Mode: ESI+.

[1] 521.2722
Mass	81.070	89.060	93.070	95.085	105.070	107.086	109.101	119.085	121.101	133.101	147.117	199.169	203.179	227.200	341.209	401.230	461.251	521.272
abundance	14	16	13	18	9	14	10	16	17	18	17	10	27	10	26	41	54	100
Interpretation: Best ion formula, uncertain: C26H42NaO9+. Confidence 0.63. Observed at 362 s.
Peaks: m/z 521.272 precursor; m/z 461.251 C24H38NaO7+ (C2H4O2 lost); m/z 401.230 C22H34NaO5+; m/z 341.209 C20H30NaO3+; m/z 227.200 C14H27O2+; m/z 203.179 C15H23+; m/z 199.169 C12H23O2+; m/z 147.117 C11H15+; m/z 121.101 C9H13+; m/z 119.085 C9H11+; m/z 109.101 C8H13+; m/z 107.086 C8H11+; m/z 105.070 C8H9+; m/z 95.085 C7H11+; m/z 93.070 C7H9+; m/z 89.060 C4H9O2+; m/z 81.070 C6H9+

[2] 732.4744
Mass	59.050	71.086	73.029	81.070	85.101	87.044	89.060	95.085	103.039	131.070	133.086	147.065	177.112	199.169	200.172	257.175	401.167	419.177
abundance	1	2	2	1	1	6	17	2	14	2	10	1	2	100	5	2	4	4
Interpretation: Tentatively CCCCCCCCCC(=O)OCCOCCOCCOCCOCCOCCOCCOCCOCCOCCOCCOCC(=O)O (C34H66O15, [M+NH4]+). Likely class: Carboxylic acids and derivatives. Confidence 0.56. Observed at 361 s.
Peaks: m/z 199.169 C12H23O2+; m/z 103.039 C4H7O3+; m/z 89.060 C4H9O2+; m/z 87.044 C4H7O2+
Chance of each structure for C34H66O15 [M+NH4]+: CCCCCCCCCC(=O)OCCOCCOCCOCCOCCOCCOCCOCCOCCOCCOCCOCC(=O)O (0.56); CCCCCCCCCC(=O)OCCOC(=O)COCCOCCOCCOCCOCCOCCOCCOCCOCCOCCO (in silico) (0.05); none of these (0.39)

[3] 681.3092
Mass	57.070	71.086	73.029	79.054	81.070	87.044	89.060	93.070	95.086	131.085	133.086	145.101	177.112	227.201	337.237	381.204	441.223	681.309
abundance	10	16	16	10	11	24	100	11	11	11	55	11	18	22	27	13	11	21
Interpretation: By mass alone: 145.101 C11H13+, 131.085 C10H11+, 95.086 C7H11+, 93.070 C7H9+, 89.060 C4H9O2+, 87.044 C4H7O2+, 81.070 C6H9+, 79.054 C6H7+, 73.029 C3H5O2+, 71.086 C5H11+, 57.070 C4H9+. Possible markers: 89.060 (polyethylene glycol unit). Ranked ion formulas (unconfirmed): C32H50NaO14+, score 0.39. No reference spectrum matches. Observed at 363 s.

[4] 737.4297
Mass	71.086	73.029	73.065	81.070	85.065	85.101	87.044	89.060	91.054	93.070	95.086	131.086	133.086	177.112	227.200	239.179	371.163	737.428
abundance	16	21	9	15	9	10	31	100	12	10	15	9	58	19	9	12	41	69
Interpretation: Tentatively CCCCCCCCCC(=O)OCCOCCOCCOCCOCCOCCOCCOCCOCCOCCOCCOCC(=O)O (C34H66O15, [M+Na]+). Likely class: Carboxylic acids and derivatives. Another ion of the same compound would help confirm this. Confidence 0.51. Observed at 362 s.
Peaks: m/z 737.428 precursor; m/z 239.179 C18H23+; m/z 227.200 C14H27O2+; m/z 131.086 C10H11+; m/z 95.086 C7H11+; m/z 93.070 C7H9+; m/z 91.054 C7H7+; m/z 89.060 C4H9O2+; m/z 87.044 C4H7O2+; m/z 85.101 C6H13+; m/z 85.065 C5H9O+; m/z 81.070 C6H9+; m/z 73.065 C4H9O+; m/z 73.029 C3H5O2+; m/z 71.086 C5H11+

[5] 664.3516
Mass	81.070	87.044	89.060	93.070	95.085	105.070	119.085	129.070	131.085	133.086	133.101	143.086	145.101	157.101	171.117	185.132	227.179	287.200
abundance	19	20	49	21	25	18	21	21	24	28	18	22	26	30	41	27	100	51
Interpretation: By mass alone: 171.117 C13H15+, 157.101 C12H13+, 145.101 C11H13+, 143.086 C11H11+, 131.085 C10H11+, 129.070 C10H9+, 119.085 C9H11+, 105.070 C8H9+, 95.085 C7H11+, 93.070 C7H9+, 89.060 C4H9O2+, 87.044 C4H7O2+, 81.070 C6H9+. Possible markers: 89.060 (polyethylene glycol unit). Ranked ion formulas (unconfirmed): C31H54NO14+, score 0.31. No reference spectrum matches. Observed at 364 s.

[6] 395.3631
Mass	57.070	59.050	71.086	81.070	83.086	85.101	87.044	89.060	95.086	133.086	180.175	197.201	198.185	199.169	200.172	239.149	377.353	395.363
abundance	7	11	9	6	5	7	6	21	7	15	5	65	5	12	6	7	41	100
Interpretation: Best ion formula, uncertain: C24H47N2O2+. Confidence 0.83. Observed at 363 s.
Peaks: m/z 395.363 precursor; m/z 377.353 C24H45N2O+ (H2O lost); m/z 199.169 C12H23O2+; m/z 198.185 C12H24NO+; m/z 197.201 C12H25N2+; m/z 180.175 C12H22N+; m/z 95.086 C7H11+; m/z 87.044 C4H7O2+; m/z 85.101 C6H13+; m/z 83.086 C6H11+; m/z 81.070 C6H9+; m/z 71.086 C5H11+; m/z 59.050 C3H7O+; m/z 57.070 C4H9+

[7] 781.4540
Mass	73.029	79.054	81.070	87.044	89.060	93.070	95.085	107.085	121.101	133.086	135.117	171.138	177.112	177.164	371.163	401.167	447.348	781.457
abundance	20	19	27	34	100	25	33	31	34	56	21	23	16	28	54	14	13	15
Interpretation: Likely formula C36H70O16 ([M+Na]+, ion C36H70NaO16+). Likely class: Carboxylic acids and derivatives. Another ion of the same compound would help confirm this. Confidence 0.84. Observed at 362 s.
Peaks: m/z 781.457 precursor; m/z 371.163 C25H23O3+; m/z 177.164 C13H21+; m/z 171.138 C10H19O2+; m/z 135.117 C10H15+; m/z 121.101 C9H13+; m/z 107.085 C8H11+; m/z 95.085 C7H11+; m/z 93.070 C7H9+; m/z 89.060 C4H9O2+; m/z 87.044 C4H7O2+; m/z 81.070 C6H9+; m/z 79.054 C6H7+; m/z 73.029 C3H5O2+

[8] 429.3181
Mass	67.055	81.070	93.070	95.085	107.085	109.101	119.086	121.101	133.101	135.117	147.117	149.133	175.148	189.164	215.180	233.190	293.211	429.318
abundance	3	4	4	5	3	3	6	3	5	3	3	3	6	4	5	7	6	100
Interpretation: By mass alone: 149.133 C11H17+, 147.117 C11H15+, 135.117 C10H15+, 121.101 C9H13+, 119.086 C9H11+, 109.101 C8H13+, 107.085 C8H11+, 95.085 C7H11+, 93.070 C7H9+, 81.070 C6H9+, 67.055 C5H7+. Formula: undetermined. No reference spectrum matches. Observed at 363 s.

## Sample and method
Acquired on: Q Exactive
Study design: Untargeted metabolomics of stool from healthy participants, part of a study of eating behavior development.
Run type: blank
Method: C18 RP-UHPLC, Q Exactive, positive mode
Project: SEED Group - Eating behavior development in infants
Tags: Metabolomics
Repository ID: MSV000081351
